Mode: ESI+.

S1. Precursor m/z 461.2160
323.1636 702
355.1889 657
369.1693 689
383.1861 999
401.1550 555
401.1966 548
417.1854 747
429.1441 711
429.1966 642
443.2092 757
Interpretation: Best ion formula, uncertain: C25H33O8+. Retention time: 444 s.

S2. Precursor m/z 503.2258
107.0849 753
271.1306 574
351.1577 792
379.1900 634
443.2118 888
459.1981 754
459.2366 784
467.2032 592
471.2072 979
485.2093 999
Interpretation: Best ion formula, uncertain: C27H35O9+. Retention time: 456 s.
Peaks: 107.0849 = C8H11+; 271.1306 = C17H19O3+; 351.1577 = C22H23O4+; 379.1900 = C24H27O4+; 459.1981 = C25H31O8+ loss of C2H4O; 459.2366 = C26H35O7+ loss of CO2; 467.2032 = C27H31O7+ loss of 2 H2O
Possible structures for C27H34O9 [M+H]+ (probability): 0.14 COC(=O)CC1C(C)(C)C2OC34CC2C(=O)C1(C)C3(O)CCC1(C)C(c2ccoc2)OC(=O)CC14O; 0.05 COC(=O)C(O)C1C(C)(C)C2OC34CC2C(=O)C1(C)C3CCC1(C)C(c2ccoc2)OC(=O)CC14O; 0.81 other

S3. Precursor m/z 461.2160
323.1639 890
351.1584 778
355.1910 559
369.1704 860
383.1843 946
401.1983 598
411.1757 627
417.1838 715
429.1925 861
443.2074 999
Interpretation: Best ion formula, uncertain: C25H33O8+. This scan alone may not settle the call. Retention time: 463 s.

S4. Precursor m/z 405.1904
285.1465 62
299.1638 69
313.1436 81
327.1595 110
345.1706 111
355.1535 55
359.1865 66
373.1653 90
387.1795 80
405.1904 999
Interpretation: Ion C22H29O7+, likely [M+H]+ of C22H28O7; structure open. Retention time: 464 s.
Peaks: 285.1465 = C18H21O3+; 299.1638 = C19H23O3+; 355.1535 = C21H23O5+ loss of CH6O2; 387.1795 = C22H27O6+ loss of H2O; 405.1904 = C22H29O7+ (precursor)

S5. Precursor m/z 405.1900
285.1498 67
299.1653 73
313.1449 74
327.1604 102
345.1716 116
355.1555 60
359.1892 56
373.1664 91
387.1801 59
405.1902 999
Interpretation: Best ion formula, uncertain: C22H29O7+. This scan alone may not settle the call. Retention time: 465 s.

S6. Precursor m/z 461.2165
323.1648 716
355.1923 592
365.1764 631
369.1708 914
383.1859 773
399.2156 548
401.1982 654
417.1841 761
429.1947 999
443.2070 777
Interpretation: Ion formula C25H33O8+; adduct and structure open. This scan alone may not settle the call. Retention time: 465 s.

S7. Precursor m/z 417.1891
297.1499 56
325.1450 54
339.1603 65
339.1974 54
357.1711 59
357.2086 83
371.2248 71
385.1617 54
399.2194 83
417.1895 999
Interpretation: Best ion formula, uncertain: C23H29O7+. Retention time: 468 s.

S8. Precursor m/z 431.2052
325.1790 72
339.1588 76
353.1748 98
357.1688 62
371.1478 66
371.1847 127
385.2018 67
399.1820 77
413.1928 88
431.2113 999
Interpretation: Mass differences fit H2O to 413.1928, C2H4O2 to 371.1847. Formula: undetermined. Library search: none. Retention time: 470 s.

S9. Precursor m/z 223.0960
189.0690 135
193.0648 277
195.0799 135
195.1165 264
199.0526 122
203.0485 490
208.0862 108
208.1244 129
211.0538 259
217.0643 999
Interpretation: Ion formula C12H15O4+; adduct and structure open. This scan alone may not settle the call. Retention time: 475 s.

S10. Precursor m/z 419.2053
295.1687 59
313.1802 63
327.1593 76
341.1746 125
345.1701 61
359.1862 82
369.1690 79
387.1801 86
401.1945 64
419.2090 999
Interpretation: Best ion formula, uncertain: C23H31O7+. Retention time: 497 s.
Peaks: 295.1687 = C20H23O2+; 341.1746 = C21H25O4+ loss of C2H6O3; 369.1690 = C22H25O5+ loss of CH6O2; 387.1801 = C22H27O6+ loss of CH4O; 401.1945 = C23H29O6+ loss of H2O; 419.2090 = C23H31O7+ (precursor)

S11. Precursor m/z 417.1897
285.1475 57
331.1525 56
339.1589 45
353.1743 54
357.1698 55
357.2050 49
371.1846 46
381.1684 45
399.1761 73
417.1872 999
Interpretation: Mass differences fit 2 H2O to 381.1684, CH2O2 to 371.1846, C5H8O4 to 285.1475. Formula: undetermined. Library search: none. Retention time: 501 s.

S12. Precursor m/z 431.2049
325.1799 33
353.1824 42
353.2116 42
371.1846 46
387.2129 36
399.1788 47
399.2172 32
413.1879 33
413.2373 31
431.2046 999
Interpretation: Best ion formula, uncertain: C24H31O7+. This scan alone may not settle the call. Retention time: 520 s.
Peaks: 371.1846 = C22H27O5+ loss of C2H4O2; 399.1788 = C23H27O6+ loss of CH4O; 431.2046 = C24H31O7+ (precursor)

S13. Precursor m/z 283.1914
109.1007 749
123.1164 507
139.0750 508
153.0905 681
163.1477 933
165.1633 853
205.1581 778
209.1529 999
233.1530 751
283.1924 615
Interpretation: Best ion formula, uncertain: C16H27O4+. Retention time: 549 s.
Peaks: 109.1007 = C8H13+; 123.1164 = C9H15+; 139.0750 = C8H11O2+; 153.0905 = C9H13O2+; 163.1477 = C12H19+; 165.1633 = C12H21+; 205.1581 = C14H21O+ loss of C2H6O3; 209.1529 = C13H21O2+ loss of C3H6O2; 233.1530 = C15H21O2+ loss of CH6O2; 283.1924 = C16H27O4+ (precursor)

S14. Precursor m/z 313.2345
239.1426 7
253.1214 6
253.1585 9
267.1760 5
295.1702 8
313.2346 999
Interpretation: Best ion formula, uncertain: C16H34NaO4+. Another ion of the same compound would help confirm this. Retention time: 569 s.

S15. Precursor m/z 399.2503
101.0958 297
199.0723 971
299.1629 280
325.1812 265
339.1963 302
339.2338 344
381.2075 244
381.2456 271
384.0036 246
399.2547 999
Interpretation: [M+H]+ of C18H39O7P; best candidate, uncertain: Tri(butoxyethyl)phosphate, CCCCOCCOP(=O)(OCCOCCCC)OCCOCCCC. Retention time: 580 s.

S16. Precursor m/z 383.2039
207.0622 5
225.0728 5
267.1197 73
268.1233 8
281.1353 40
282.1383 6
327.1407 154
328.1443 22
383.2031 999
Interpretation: Likely Tributyl citrate, CCCCOC(=O)CC(O)(CC(=O)OCCCC)C(=O)OCCCC (C18H32O7, [M+Na]+). Class: Carboxylic acids and derivatives. Retention time: 586 s.
Peaks: 267.1197 = C12H20NaO5+; 281.1353 = C13H22NaO5+; 327.1407 = C14H24NaO7+ loss of C4H8; 383.2031 = C18H32NaO7+ (precursor)
Possible structures for C18H32O7 [M+Na]+ (probability): 0.86 Tributyl citrate, CCCCOC(=O)CC(O)(CC(=O)OCCCC)C(=O)OCCCC; 0.06 tris(2-methylpropyl) 2-hydroxypropane-1,2,3-tricarboxylate, CC(C)COC(=O)CC(O)(CC(=O)OCC(C)C)C(=O)OCC(C)C; 0.08 other

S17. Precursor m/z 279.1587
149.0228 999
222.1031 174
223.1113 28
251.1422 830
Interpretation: Ion C16H23O4+, likely [M+H]+ of C16H22O4; structure open. Retention time: 589 s.

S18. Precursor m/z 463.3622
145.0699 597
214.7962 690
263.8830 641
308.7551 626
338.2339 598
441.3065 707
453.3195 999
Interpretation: Best ion formula, uncertain: C25H51O7+. This scan alone may not settle the call. Retention time: 642 s.

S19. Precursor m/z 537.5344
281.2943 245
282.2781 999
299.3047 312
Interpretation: Likely N-[2-(hexadecanoylamino)ethyl]hexadecanamide, CCCCCCCCCCCCCCCC(=O)NCCNC(=O)CCCCCCCCCCCCCCC or a close isomer (C34H68N2O2, [M+H]+). Class: Fatty Acyls. Retention time: 657 s.
Peaks: 281.2943 = C18H37N2+; 282.2781 = C18H36NO+; 299.3047 = C18H39N2O+
Possible structures for C34H68N2O2 [M+H]+ (probability): 0.73 N-[2-(hexadecanoylamino)ethyl]hexadecanamide, CCCCCCCCCCCCCCCC(=O)NCCNC(=O)CCCCCCCCCCCCCCC; 0.04 2-hexyl-N-[2-(2-hexyldecanoylamino)ethyl]decanamide, CCCCCCCCC(CCCCCC)C(=O)NCCNC(=O)C(CCCCCC)CCCCCCCC; 0.23 other

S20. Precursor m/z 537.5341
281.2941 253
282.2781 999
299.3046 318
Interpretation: Likely N-[2-(hexadecanoylamino)ethyl]hexadecanamide, CCCCCCCCCCCCCCCC(=O)NCCNC(=O)CCCCCCCCCCCCCCC or a close isomer (C34H68N2O2, [M+H]+). Class: Fatty Acyls. Retention time: 659 s.
Peaks: 281.2941 = C18H37N2+; 282.2781 = C18H36NO+; 299.3046 = C18H39N2O+
Possible structures for C34H68N2O2 [M+H]+ (probability): 0.73 N-[2-(hexadecanoylamino)ethyl]hexadecanamide, CCCCCCCCCCCCCCCC(=O)NCCNC(=O)CCCCCCCCCCCCCCC; 0.04 2-hexyl-N-[2-(2-hexyldecanoylamino)ethyl]decanamide, CCCCCCCCC(CCCCCC)C(=O)NCCNC(=O)C(CCCCCC)CCCCCCCC; 0.23 other

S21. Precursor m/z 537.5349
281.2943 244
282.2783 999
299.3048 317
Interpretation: Likely N-[2-(hexadecanoylamino)ethyl]hexadecanamide, CCCCCCCCCCCCCCCC(=O)NCCNC(=O)CCCCCCCCCCCCCCC or a close isomer (C34H68N2O2, [M+H]+). Class: Fatty Acyls. Retention time: 673 s.
Peaks: 281.2943 = C18H37N2+; 282.2783 = C18H36NO+; 299.3048 = C18H39N2O+
Possible structures for C34H68N2O2 [M+H]+ (probability): 0.73 N-[2-(hexadecanoylamino)ethyl]hexadecanamide, CCCCCCCCCCCCCCCC(=O)NCCNC(=O)CCCCCCCCCCCCCCC; 0.04 2-hexyl-N-[2-(2-hexyldecanoylamino)ethyl]decanamide, CCCCCCCCC(CCCCCC)C(=O)NCCNC(=O)C(CCCCCC)CCCCCCCC; 0.23 other

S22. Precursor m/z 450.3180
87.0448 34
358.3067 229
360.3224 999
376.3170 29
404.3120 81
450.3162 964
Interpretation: Formula candidates: C24H45NNaO5+ (79% of fragment height). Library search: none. Retention time: 676 s.

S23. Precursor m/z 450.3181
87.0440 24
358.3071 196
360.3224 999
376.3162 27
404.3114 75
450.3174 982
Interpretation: Formula candidates: C24H45NNaO5+ (100% of fragment height). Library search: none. Retention time: 678 s.

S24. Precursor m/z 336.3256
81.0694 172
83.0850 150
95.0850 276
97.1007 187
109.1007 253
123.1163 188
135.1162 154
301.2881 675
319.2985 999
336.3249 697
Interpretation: A weak lead: FA 22:2 amide, C22H41NO, [M+H]+. Retention time: 680 s.
Peaks: 81.0694 = C6H9+; 83.0850 = C6H11+; 95.0850 = C7H11+; 97.1007 = C7H13+; 109.1007 = C8H13+; 123.1163 = C9H15+; 135.1162 = C10H15+; 301.2881 = C22H37+ loss of H2O + NH3; 319.2985 = C22H39O+ loss of NH3; 336.3249 = C22H42NO+ (precursor)

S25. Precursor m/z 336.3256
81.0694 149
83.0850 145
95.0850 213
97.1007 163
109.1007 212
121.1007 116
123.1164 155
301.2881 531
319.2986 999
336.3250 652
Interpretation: Ion formula C22H42NO+; adduct and structure open. Retention time: 682 s.
Peaks: 81.0694 = C6H9+; 83.0850 = C6H11+; 95.0850 = C7H11+; 97.1007 = C7H13+; 109.1007 = C8H13+; 121.1007 = C9H13+; 123.1164 = C9H15+; 301.2881 = C22H37+ loss of H2O + NH3; 319.2986 = C22H39O+ loss of NH3; 336.3250 = C22H42NO+ (precursor)

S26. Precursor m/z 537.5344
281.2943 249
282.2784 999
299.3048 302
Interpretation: Likely N-[2-(hexadecanoylamino)ethyl]hexadecanamide, CCCCCCCCCCCCCCCC(=O)NCCNC(=O)CCCCCCCCCCCCCCC or a close isomer (C34H68N2O2, [M+H]+). Class: Fatty Acyls. Retention time: 684 s.
Peaks: 281.2943 = C18H37N2+; 282.2784 = C18H36NO+; 299.3048 = C18H39N2O+
Possible structures for C34H68N2O2 [M+H]+ (probability): 0.73 N-[2-(hexadecanoylamino)ethyl]hexadecanamide, CCCCCCCCCCCCCCCC(=O)NCCNC(=O)CCCCCCCCCCCCCCC; 0.04 2-hexyl-N-[2-(2-hexyldecanoylamino)ethyl]decanamide, CCCCCCCCC(CCCCCC)C(=O)NCCNC(=O)C(CCCCCC)CCCCCCCC; 0.23 other

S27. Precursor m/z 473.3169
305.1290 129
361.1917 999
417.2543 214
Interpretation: Best ion formula, uncertain: C29H46O3P+. Class: Benzene and substituted derivatives. Retention time: 686 s.
Peaks: 305.1290 = C17H22O3P+; 361.1917 = C21H30O3P+; 417.2543 = C25H38O3P+ loss of C4H8
Possible structures for C29H45O3P [M+H]+ (probability): 0.30 CC(C)(C)c1ccc(OP(C)(=O)Oc2ccc(C(C)(C)C)cc2C(C)(C)C)c(C(C)(C)C)c1; 0.11 bis(2,4-ditert-butylphenyl) methyl phosphite, COP(Oc1ccc(C(C)(C)C)cc1C(C)(C)C)Oc1ccc(C(C)(C)C)cc1C(C)(C)C; 0.04 Cc1cc(C(C)(C)C)c(OP(O)Oc2ccc(C(C)(C)C)cc2C(C)(C)C)c(C(C)(C)C)c1; 0.03 Cc1cc(C(C)(C)C)cc(C(C)(C)C)c1OP(O)Oc1ccc(C(C)(C)C)cc1C(C)(C)C; 0.52 other

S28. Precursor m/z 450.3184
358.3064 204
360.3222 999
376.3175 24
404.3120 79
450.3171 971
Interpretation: Formula candidates: C24H45NNaO5+ (94% of fragment height). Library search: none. Retention time: 699 s.

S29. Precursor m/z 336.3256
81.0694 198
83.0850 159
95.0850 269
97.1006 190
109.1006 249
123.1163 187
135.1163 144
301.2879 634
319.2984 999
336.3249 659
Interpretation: A weak lead: FA 22:2 amide, C22H41NO, [M+H]+. Retention time: 700 s.
Peaks: 81.0694 = C6H9+; 83.0850 = C6H11+; 95.0850 = C7H11+; 97.1006 = C7H13+; 109.1006 = C8H13+; 123.1163 = C9H15+; 135.1163 = C10H15+; 301.2879 = C22H37+ loss of H2O + NH3; 319.2984 = C22H39O+ loss of NH3; 336.3249 = C22H42NO+ (precursor)

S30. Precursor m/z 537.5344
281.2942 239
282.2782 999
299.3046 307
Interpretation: Likely N-[2-(hexadecanoylamino)ethyl]hexadecanamide, CCCCCCCCCCCCCCCC(=O)NCCNC(=O)CCCCCCCCCCCCCCC or a close isomer (C34H68N2O2, [M+H]+). Class: Fatty Acyls. Retention time: 706 s.
Peaks: 281.2942 = C18H37N2+; 282.2782 = C18H36NO+; 299.3046 = C18H39N2O+
Possible structures for C34H68N2O2 [M+H]+ (probability): 0.73 N-[2-(hexadecanoylamino)ethyl]hexadecanamide, CCCCCCCCCCCCCCCC(=O)NCCNC(=O)CCCCCCCCCCCCCCC; 0.04 2-hexyl-N-[2-(2-hexyldecanoylamino)ethyl]decanamide, CCCCCCCCC(CCCCCC)C(=O)NCCNC(=O)C(CCCCCC)CCCCCCCC; 0.23 other

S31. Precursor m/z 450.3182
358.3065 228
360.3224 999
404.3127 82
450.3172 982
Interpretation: Formula candidates: C24H45NNaO5+ (67% of fragment height). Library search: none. Retention time: 709 s.

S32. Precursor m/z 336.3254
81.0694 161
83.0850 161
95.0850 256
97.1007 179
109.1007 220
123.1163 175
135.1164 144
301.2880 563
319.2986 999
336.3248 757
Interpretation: Ion formula C22H42NO+; adduct and structure open. Retention time: 710 s.
Peaks: 81.0694 = C6H9+; 83.0850 = C6H11+; 95.0850 = C7H11+; 97.1007 = C7H13+; 109.1007 = C8H13+; 123.1163 = C9H15+; 135.1164 = C10H15+; 301.2880 = C22H37+ loss of H2O + NH3; 319.2986 = C22H39O+ loss of NH3; 336.3248 = C22H42NO+ (precursor)

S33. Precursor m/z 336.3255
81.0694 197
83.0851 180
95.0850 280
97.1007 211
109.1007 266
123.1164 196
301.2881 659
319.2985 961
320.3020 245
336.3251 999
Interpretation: A weak lead: FA 22:2 amide, C22H41NO, [M+H]+. Retention time: 712 s.
Peaks: 81.0694 = C6H9+; 83.0851 = C6H11+; 95.0850 = C7H11+; 97.1007 = C7H13+; 109.1007 = C8H13+; 123.1164 = C9H15+; 301.2881 = C22H37+ loss of H2O + NH3; 319.2985 = C22H39O+ loss of NH3; 336.3251 = C22H42NO+ (precursor)

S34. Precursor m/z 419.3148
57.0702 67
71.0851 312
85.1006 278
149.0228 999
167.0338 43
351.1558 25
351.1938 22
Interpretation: Formula candidates: C26H43O4+ (65% of fragment height). If right, neutral C26H42O4, [M+H]+. Under C26H43O4+: assigned ions: 167.0338 C8H7O4+, 149.0228 C8H5O3+, 85.1006 C6H13+, 71.0851 C5H11+, 57.0702 C4H9+. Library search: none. Retention time: 714 s.

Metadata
Source given for the study: environmental samples
Acquired on: Q Exactive
Material: deep seawater dissolved organic matter
Setting: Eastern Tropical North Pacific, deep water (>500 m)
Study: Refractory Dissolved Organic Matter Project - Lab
Tags: dissolved organic matter
